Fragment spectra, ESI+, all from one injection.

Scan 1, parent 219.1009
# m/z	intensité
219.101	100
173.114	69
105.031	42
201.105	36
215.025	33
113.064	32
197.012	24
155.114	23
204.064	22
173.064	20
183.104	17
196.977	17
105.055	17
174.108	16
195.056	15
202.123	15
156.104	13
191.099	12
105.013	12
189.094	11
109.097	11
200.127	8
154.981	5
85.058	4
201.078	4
Ion formula probably C13H15O3+. This scan alone may not settle the call. Much of the strong signal is not assigned to this ion. tR 169 s.

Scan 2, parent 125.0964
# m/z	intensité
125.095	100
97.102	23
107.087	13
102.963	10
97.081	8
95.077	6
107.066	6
Ion formula probably C8H13O+. tR 162 s.
Chance of each structure for C8H12O [M+H]+: 2,3,4-trimethylcyclopent-2-en-1-one, CC1=C(C)C(C)CC1=O 0.25; 2-methylidenecyclohexane-1-carbaldehyde, C=C1CCCCC1C=O 0.08; 5-Methyl-3-methylene-5-hexen-2-one, C=C(C)CC(=C)C(C)=O 0.03; not listed 0.64
Annotated peaks: m/z 125.095 C8H13O+ (precursor); m/z 107.087 C8H11+ loss of H2O; m/z 97.102 C7H13+ loss of CO

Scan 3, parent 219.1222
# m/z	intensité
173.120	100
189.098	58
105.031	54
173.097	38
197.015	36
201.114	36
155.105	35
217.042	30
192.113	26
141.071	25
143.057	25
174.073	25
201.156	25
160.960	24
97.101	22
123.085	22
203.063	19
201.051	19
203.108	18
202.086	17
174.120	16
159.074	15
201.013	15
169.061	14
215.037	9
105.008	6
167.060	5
Composition C10H19O5+; not identified further. This scan alone may not settle the call. Much of the strong signal is not assigned to this ion. tR 171 s.

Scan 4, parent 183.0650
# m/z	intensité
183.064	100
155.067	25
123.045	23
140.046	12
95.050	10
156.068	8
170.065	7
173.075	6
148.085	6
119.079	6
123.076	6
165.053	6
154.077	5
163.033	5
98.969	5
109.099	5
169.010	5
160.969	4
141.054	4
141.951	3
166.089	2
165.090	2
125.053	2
Composition C9H11O4+; not identified further. tR 159 s.

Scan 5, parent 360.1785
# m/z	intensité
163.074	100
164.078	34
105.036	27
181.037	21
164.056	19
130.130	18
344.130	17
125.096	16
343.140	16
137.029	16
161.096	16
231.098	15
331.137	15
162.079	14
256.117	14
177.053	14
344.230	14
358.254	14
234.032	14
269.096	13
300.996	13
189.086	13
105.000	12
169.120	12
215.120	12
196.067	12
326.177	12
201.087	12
Composition C20H26NO5+; not identified further. This scan alone may not settle the call. Much of the strong signal is not assigned to this ion. tR 163 s.

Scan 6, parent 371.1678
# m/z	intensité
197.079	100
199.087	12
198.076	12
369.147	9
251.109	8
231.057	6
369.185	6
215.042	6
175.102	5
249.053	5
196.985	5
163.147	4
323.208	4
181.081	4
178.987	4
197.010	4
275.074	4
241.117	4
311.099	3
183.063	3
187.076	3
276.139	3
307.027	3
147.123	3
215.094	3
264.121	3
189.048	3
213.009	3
Likely Suberic acid, O=C(O)CCCCCCC(=O)O (C8H14O4, [2M+Na]+). This ion alone may not settle the call. tR 158 s.
Annotated peaks: m/z 197.079 C8H14NaO4+

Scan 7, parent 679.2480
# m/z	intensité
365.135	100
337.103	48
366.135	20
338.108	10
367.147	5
Formula candidates: C33H44O13P+ 0.13; C26H49O16P2+ 0.08. tR 166 s.

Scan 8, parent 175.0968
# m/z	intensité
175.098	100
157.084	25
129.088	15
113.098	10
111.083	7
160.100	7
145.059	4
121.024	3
Composition C8H15O4+; not identified further. This scan alone may not settle the call. tR 158 s.

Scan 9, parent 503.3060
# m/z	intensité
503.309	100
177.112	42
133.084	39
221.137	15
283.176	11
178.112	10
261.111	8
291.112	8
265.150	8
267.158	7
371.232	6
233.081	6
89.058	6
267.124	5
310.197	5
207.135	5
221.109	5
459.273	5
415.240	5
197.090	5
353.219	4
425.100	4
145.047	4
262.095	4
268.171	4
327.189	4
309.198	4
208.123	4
Likely undecaethylene glycol, OCCOCCOCCOCCOCCOCCOCCOCCOCCOCCOCCO (C22H46O12, [M+H]+). tR 166 s.
Chance of each structure for C22H46O12 [M+H]+: undecaethylene glycol, OCCOCCOCCOCCOCCOCCOCCOCCOCCOCCOCCO 0.83; not listed 0.17
Annotated peaks: m/z 503.309 C22H47O12+ (precursor); m/z 371.232 C16H35O9+ (*OCCOCCOCCOCCOCCOCCOCCOCCO); m/z 353.219 C16H33O8+ (*CCOCCOCCOCCOCCOCCOCCOCCO); m/z 283.176 C12H27O7+ (*OCCOCCOCCOCCOCCOCCO); m/z 267.158 C15H23O4+; m/z 267.124 C14H19O5+; m/z 261.111 C15H17O4+; m/z 233.081 C13H13O4+; m/z 221.137 C10H21O5+ (*CCOCCOCCOCCOCCO); m/z 177.112 C8H17O4+ (*CCOCCOCCOCCO)

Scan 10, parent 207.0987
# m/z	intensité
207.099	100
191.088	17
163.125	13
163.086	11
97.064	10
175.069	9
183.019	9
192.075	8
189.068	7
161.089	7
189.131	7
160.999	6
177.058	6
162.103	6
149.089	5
Ion formula probably C10H16NaO3+. This scan alone may not settle the call. tR 162 s.

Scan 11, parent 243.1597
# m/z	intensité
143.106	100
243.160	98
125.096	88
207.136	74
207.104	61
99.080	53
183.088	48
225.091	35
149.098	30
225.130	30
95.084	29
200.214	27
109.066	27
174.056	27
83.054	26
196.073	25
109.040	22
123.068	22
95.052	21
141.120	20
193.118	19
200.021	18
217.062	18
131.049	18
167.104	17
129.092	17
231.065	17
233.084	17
Formula candidates: C13H23O4+ 0.20. Small ions: 109.066 C7H9O+. tR 170 s.

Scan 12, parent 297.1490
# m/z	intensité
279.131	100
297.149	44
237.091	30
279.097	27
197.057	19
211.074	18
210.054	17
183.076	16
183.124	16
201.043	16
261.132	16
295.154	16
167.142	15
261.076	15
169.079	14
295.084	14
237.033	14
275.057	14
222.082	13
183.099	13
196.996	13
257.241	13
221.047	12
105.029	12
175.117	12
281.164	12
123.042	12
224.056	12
Ion formula probably C19H21O3+. This scan alone may not settle the call. Much of the strong signal is not assigned to this ion. tR 169 s.

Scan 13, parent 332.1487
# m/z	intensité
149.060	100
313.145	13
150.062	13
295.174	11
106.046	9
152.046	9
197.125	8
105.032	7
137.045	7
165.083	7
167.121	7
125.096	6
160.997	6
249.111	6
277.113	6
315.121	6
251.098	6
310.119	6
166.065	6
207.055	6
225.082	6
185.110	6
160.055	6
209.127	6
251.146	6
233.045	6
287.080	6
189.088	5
Ion formula probably C18H22NO5+. tR 168 s.
Annotated peaks: m/z 315.121 C18H19O5+ loss of NH3; m/z 249.111 C14H17O4+ loss of C4H5NO; m/z 233.045 C12H9O5+ loss of C6H13N; m/z 166.065 C12H8N+; m/z 149.060 C9H9O2+; m/z 137.045 C4H9O5+; m/z 125.096 C8H13O+; m/z 105.032 C7H5O+

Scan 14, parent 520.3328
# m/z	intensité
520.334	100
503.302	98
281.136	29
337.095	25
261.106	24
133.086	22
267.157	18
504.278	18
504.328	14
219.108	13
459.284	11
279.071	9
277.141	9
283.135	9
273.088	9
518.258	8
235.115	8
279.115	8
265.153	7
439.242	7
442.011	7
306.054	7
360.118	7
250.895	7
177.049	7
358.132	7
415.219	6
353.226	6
Likely undecaethylene glycol, OCCOCCOCCOCCOCCOCCOCCOCCOCCOCCOCCO (C22H46O12, [M+NH4]+). This scan alone may not settle the call. tR 166 s.
Chance of each structure for C22H46O12 [M+NH4]+: undecaethylene glycol, OCCOCCOCCOCCOCCOCCOCCOCCOCCOCCOCCO 0.79; not listed 0.21
Annotated peaks: m/z 520.334 C22H50NO12+ (precursor); m/z 503.302 C22H47O12+ loss of NH3; m/z 459.284 C20H43O11+ (*OCCOCCOCCOCCOCCOCCOCCOCCOCCOCCO); m/z 283.135 C18H19O3+; m/z 279.071 C10H15O9+; m/z 277.141 C16H21O4+; m/z 267.157 C15H23O4+; m/z 235.115 C10H19O6+; m/z 133.086 C6H13O3+ (*CCOCCOCCO)

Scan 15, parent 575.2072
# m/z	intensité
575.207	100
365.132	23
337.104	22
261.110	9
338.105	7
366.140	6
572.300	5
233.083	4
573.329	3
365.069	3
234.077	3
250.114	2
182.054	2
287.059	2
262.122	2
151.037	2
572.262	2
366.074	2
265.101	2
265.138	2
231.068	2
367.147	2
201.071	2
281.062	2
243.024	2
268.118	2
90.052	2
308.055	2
Ion formula probably C27H36NaO12+. This scan alone may not settle the call. tR 170 s.
Annotated peaks: m/z 575.207 C27H36NaO12+ (precursor); m/z 365.132 C20H22NaO5+; m/z 337.104 C18H18NaO5+; m/z 287.059 C8H15O11+; m/z 233.083 C13H13O4+; m/z 201.071 C16H9+

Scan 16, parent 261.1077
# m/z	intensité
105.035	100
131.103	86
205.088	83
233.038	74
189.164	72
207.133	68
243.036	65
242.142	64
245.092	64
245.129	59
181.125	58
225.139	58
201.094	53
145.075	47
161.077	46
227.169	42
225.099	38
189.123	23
Ion formula probably C13H18NaO4+. This ion alone may not settle the call. tR 163 s.

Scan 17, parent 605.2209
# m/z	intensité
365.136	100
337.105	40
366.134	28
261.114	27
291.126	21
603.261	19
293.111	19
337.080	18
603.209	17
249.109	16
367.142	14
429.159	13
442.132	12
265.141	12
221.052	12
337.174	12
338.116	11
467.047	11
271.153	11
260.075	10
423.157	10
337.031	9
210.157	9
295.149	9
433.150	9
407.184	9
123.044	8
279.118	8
Tentatively Lyoniresinol 9'-glucoside, COc1cc(C2c3c(cc(OC)c(O)c3OC)CC(CO)C2COC2OC(CO)C(O)C(O)C2O)cc(OC)c1O or a related isomer (C28H38O13, [M+Na]+). This scan alone may not settle the call. tR 163 s.
Chance of each structure for C28H38O13 [M+Na]+: Lyoniresinol 9'-glucoside, COc1cc(C2c3c(cc(OC)c(O)c3OC)CC(CO)C2COC2OC(CO)C(O)C(O)C2O)cc(OC)c1O 0.52; not listed 0.48
Annotated peaks: m/z 365.136 C20H22NaO5+; m/z 337.105 C18H18NaO5+; m/z 337.080 C12H17O11+; m/z 291.126 C16H19O5+; m/z 261.114 C15H17O4+; m/z 249.109 C12H18NaO4+; m/z 123.044 C7H7O2+

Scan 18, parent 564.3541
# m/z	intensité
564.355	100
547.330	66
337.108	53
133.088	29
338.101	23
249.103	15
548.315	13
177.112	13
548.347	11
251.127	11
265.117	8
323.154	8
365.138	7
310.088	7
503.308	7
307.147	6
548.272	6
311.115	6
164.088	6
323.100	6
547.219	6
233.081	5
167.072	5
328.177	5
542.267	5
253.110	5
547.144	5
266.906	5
Ion formula probably C24H54NO13+. This scan alone may not settle the call. tR 170 s.

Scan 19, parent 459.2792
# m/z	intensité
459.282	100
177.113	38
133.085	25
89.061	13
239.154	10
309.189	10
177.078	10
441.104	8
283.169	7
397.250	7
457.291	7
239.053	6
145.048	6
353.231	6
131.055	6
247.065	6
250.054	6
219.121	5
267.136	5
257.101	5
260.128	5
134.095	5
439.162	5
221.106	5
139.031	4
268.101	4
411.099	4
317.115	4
Ion formula probably C20H43O11+. This scan alone may not settle the call. tR 160 s.

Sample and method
Organism: Homo sapiens
Instrument: maXis
Sample metadata: extract: 80% methanol; treatment: decomposition of donor body outdoors; method: reverse phase C18, positive ESI, maXis II; material: skin swab; clinical group: deceased
Dataset: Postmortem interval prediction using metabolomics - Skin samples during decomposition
